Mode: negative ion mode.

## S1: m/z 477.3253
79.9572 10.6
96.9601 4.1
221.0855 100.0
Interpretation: Ion C25H49O6S-, likely [M-H]- of C25H50O6S; structure open. (p = 0.78).
Fragment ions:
- 221.0855 = C9H17O4S-
- 96.9601 = HO4S-

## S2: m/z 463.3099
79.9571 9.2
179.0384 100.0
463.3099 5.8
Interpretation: Candidate ion formulas, none certain: C24H47O6S-, score 0.38. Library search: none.

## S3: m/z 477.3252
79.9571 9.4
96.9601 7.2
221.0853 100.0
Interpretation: Ion C25H49O6S-, likely [M-H]- of C25H50O6S; structure open. (p = 0.78).
Fragment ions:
- 221.0853 = C9H17O4S-
- 96.9601 = HO4S-

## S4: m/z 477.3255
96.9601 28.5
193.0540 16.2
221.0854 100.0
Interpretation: Ion C25H49O6S-, likely [M-H]- of C25H50O6S; structure open. This scan alone may not settle the call. (p = 0.72).
Fragment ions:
- 221.0854 = C9H17O4S-
- 193.0540 = C7H13O4S-
- 96.9601 = HO4S-

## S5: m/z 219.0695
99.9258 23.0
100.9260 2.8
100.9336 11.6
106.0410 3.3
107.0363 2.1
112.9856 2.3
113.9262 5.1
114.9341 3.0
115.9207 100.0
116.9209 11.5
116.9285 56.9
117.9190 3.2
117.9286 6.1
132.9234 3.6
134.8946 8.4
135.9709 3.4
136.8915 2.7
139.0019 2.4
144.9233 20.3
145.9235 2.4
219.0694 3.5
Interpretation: Ion formula C9H15O4S-; adduct and structure open. This scan alone may not settle the call. Some main peaks are unassigned, so the spectrum may be mixed.

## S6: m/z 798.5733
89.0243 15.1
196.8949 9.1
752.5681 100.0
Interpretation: Best ion formula, uncertain: C44H80NO11-. (p = 0.84).
Fragment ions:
- 752.5681 = C43H78NO9- (CH2O2 lost)
- 89.0243 = C3H5O3-

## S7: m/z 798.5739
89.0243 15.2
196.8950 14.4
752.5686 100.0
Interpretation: Best ion formula, uncertain: C44H80NO11-. (p = 0.84).
Fragment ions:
- 752.5686 = C43H78NO9- (CH2O2 lost)
- 89.0243 = C3H5O3-

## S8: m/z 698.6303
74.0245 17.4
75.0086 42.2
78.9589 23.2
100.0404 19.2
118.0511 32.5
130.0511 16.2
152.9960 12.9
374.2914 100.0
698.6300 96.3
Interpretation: Best ion formula, uncertain: C42H84NO6-. Class: Sphingolipids. (p = 0.86).
Fragment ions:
- 698.6300 = C42H84NO6- (precursor)
- 374.2914 = C20H40NO5-
- 130.0511 = C5H8NO3-
- 118.0511 = C4H8NO3-
- 100.0404 = C4H6NO2-
- 75.0086 = C2H3O3-
- 74.0245 = C2H4NO2-

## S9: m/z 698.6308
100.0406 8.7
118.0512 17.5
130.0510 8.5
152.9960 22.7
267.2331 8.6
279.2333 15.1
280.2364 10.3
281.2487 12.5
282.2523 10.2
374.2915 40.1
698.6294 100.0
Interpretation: Tentatively the lipid Cer 42:0;O5 (C42H85NO6, [M-H]-). (p = 0.64).
Fragment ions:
- 698.6294 = C42H84NO6- (precursor)
- 374.2915 = C20H40NO5-
- 281.2487 = C18H33O2-
- 279.2333 = C18H31O2-
- 267.2331 = C17H31O2-
- 130.0510 = C5H8NO3-
- 118.0512 = C4H8NO3-
- 100.0406 = C4H6NO2-

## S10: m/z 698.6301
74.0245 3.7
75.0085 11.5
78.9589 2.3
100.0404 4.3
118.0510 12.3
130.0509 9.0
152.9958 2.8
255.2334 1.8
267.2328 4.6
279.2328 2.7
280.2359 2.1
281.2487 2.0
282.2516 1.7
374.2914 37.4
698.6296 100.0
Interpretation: Best ion formula, uncertain: C42H84NO6-. Class: Sphingolipids. (p = 0.86).
Fragment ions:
- 698.6296 = C42H84NO6- (precursor)
- 374.2914 = C20H40NO5-
- 281.2487 = C18H33O2-
- 279.2328 = C18H31O2-
- 267.2328 = C17H31O2-
- 255.2334 = C16H31O2-
- 130.0509 = C5H8NO3-
- 118.0510 = C4H8NO3-
- 100.0404 = C4H6NO2-
- 75.0085 = C2H3O3-
- 74.0245 = C2H4NO2-

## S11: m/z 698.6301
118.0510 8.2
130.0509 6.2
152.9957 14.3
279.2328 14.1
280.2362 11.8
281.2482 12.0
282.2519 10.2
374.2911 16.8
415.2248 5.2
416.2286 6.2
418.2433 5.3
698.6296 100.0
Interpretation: Tentatively the lipid Cer 42:0;O5 (C42H85NO6, [M-H]-). (p = 0.63).
Fragment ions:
- 698.6296 = C42H84NO6- (precursor)
- 374.2911 = C20H40NO5-
- 281.2482 = C18H33O2-
- 279.2328 = C18H31O2-
- 130.0509 = C5H8NO3-
- 118.0510 = C4H8NO3-

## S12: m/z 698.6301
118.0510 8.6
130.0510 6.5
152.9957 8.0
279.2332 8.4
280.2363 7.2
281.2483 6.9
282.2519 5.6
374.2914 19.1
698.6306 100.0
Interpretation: Tentatively the lipid Cer 42:0;O5 (C42H85NO6, [M-H]-). (p = 0.64).
Fragment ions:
- 698.6306 = C42H84NO6- (precursor)
- 374.2914 = C20H40NO5-
- 281.2483 = C18H33O2-
- 279.2332 = C18H31O2-
- 130.0510 = C5H8NO3-
- 118.0510 = C4H8NO3-

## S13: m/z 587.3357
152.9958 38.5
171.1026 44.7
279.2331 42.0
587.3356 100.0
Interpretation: Tentatively the lipid PA 27:3;O (C30H53O9P, [M-H]-). (p = 0.61).
Fragment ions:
- 587.3356 = C30H52O9P- (precursor)
- 279.2331 = C18H31O2-
- 171.1026 = C9H15O3-
- 152.9958 = C3H6O5P-

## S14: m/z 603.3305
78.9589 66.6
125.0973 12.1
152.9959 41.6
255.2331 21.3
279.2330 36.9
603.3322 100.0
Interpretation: Best ion formula, uncertain: C30H52O10P-.
Fragment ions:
- 603.3322 = C30H52O10P- (precursor)
- 279.2330 = C18H31O2-
- 255.2331 = C16H31O2-
- 152.9959 = C3H6O5P-
- 125.0973 = C8H13O-
- 78.9589 = O3P-

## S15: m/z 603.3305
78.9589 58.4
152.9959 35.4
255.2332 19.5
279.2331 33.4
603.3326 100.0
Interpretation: Best ion formula, uncertain: C30H52O10P-.
Fragment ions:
- 603.3326 = C30H52O10P- (precursor)
- 279.2331 = C18H31O2-
- 255.2332 = C16H31O2-
- 152.9959 = C3H6O5P-
- 78.9589 = O3P-
